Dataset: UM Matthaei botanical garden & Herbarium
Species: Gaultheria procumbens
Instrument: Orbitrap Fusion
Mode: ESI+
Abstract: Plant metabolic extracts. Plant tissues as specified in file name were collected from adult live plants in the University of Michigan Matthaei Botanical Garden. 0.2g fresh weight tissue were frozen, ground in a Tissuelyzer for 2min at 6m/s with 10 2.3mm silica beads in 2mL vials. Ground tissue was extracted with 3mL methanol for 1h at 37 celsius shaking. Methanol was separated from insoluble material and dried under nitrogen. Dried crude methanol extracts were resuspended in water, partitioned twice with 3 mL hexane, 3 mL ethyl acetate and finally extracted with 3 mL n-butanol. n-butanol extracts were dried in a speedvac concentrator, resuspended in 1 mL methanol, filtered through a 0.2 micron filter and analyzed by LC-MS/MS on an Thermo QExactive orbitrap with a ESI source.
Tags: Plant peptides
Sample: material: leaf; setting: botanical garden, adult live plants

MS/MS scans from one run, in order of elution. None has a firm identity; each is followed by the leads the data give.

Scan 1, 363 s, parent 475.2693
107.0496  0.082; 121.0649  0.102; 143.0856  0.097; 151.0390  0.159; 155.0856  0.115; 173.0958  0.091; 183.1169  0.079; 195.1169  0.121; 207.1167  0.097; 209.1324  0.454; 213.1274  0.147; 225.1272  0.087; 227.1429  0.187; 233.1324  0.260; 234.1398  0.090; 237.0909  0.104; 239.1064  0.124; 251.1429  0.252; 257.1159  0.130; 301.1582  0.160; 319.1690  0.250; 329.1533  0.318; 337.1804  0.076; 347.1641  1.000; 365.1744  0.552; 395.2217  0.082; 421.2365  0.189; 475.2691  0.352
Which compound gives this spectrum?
Best ion formula, uncertain: C27H39O7+.

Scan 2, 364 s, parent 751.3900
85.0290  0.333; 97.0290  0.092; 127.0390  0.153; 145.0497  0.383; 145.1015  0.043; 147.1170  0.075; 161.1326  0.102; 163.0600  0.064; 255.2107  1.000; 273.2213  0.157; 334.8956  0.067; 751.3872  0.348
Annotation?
Best ion formula, uncertain: C39H59O14+.
Peak assignments: 751.3872 C39H59O14+ precursor | 273.2213 C19H29O+ | 255.2107 C19H27+ | 163.0600 C6H11O5+ | 161.1326 C12H17+ | 147.1170 C11H15+ | 145.1015 C11H13+ | 145.0497 C6H9O4+ | 127.0390 C6H7O3+ | 97.0290 C5H5O2+ | 85.0290 C4H5O2+

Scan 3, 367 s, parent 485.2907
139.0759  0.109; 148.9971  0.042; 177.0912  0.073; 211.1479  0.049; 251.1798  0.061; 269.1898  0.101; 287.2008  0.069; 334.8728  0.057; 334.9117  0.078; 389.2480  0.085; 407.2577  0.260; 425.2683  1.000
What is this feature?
Best ion formula, uncertain: C29H41O6+.
Peak assignments: 425.2683 C27H37O4+ | 407.2577 C27H35O3+ | 389.2480 C27H33O2+ | 287.2008 C19H27O2+ | 269.1898 C19H25O+ | 251.1798 C19H23+ | 211.1479 C16H19+ | 177.0912 C11H13O2+ | 139.0759 C8H11O2+

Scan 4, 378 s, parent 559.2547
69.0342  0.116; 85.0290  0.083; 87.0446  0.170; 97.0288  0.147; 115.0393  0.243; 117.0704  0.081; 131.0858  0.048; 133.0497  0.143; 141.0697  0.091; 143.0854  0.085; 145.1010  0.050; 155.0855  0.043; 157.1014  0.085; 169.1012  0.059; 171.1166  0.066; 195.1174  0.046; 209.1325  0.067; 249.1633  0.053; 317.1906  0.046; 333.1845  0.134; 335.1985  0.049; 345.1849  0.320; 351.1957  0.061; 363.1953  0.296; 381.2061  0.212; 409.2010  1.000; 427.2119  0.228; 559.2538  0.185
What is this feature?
Best ion formula, uncertain: C30H39O10+.
Peak assignments: 559.2538 C30H39O10+ precursor | 427.2119 C25H31O6+ | 409.2010 C25H29O5+ | 381.2061 C24H29O4+ | 363.1953 C24H27O3+ | 351.1957 C23H27O3+ | 345.1849 C24H25O2+ | 333.1845 C23H25O2+ | 317.1906 C23H25O+ | 249.1633 C19H21+ | 209.1325 C16H17+ | 195.1174 C15H15+ | 171.1166 C13H15+ | 169.1012 C13H13+ | 157.1014 C12H13+ | 155.0855 C12H11+ | 145.1010 C11H13+ | 143.0854 C11H11+ | 141.0697 C11H9+ | 133.0497 C5H9O4+ | 131.0858 C10H11+ | 117.0704 C9H9+ | 115.0393 C5H7O3+ | 97.0288 C5H5O2+ | 87.0446 C4H7O2+ | 85.0290 C4H5O2+ | 69.0342 C4H5O+

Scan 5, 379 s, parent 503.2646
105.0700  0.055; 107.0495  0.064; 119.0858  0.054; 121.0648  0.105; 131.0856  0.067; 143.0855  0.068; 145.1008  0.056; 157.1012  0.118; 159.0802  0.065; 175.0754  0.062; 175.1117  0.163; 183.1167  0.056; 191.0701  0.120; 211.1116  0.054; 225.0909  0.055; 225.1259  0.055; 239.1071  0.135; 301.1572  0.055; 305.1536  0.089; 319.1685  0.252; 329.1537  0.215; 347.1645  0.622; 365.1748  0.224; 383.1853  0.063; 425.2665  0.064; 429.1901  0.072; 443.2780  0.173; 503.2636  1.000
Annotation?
By mass alone: 157.1012 C12H13+, 145.1008 C11H13+, 143.0855 C11H11+, 131.0856 C10H11+, 119.0858 C9H11+, 107.0495 C7H7O+, 105.0700 C8H9+.

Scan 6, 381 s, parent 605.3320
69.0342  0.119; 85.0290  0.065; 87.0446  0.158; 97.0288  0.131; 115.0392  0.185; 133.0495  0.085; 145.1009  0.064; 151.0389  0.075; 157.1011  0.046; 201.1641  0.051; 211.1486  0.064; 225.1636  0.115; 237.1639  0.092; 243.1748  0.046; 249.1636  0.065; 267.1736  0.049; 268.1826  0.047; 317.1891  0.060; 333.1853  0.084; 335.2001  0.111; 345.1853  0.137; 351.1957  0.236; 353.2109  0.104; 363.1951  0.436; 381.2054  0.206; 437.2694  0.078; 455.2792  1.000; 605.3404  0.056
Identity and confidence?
Best ion formula, uncertain: C33H49O10+.
Peak assignments: 455.2792 C28H39O5+ | 437.2694 C28H37O4+ | 381.2054 C24H29O4+ | 353.2109 C23H29O3+ | 351.1957 C23H27O3+ | 335.2001 C23H27O2+ | 317.1891 C23H25O+ | 267.1736 C19H23O+ | 249.1636 C19H21+ | 243.1748 C17H23O+ | 237.1639 C18H21+ | 225.1636 C17H21+ | 211.1486 C16H19+ | 201.1641 C15H21+ | 157.1011 C12H13+ | 151.0389 C8H7O3+ | 145.1009 C11H13+ | 133.0495 C5H9O4+ | 115.0392 C5H7O3+ | 97.0288 C5H5O2+ | 87.0446 C4H7O2+ | 85.0290 C4H5O2+ | 69.0342 C4H5O+

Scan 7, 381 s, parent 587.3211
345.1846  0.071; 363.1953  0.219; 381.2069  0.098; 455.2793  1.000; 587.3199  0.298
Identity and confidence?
Best ion formula, uncertain: C33H47O9+.
Peak assignments: 587.3199 C33H47O9+ precursor | 455.2793 C28H39O5+ | 381.2069 C24H29O4+ | 363.1953 C24H27O3+

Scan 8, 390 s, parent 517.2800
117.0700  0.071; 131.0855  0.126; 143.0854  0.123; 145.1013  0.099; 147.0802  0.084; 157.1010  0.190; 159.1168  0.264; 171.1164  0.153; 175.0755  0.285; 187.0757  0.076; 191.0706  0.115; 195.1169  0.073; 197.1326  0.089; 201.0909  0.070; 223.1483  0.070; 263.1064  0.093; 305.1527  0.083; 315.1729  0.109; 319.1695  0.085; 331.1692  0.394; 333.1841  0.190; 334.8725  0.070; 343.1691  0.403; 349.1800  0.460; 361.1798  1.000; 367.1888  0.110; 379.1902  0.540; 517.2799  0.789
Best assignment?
By mass alone: 171.1164 C13H15+, 159.1168 C12H15+, 157.1010 C12H13+, 145.1013 C11H13+, 143.0854 C11H11+, 131.0855 C10H11+, 117.0700 C9H9+.
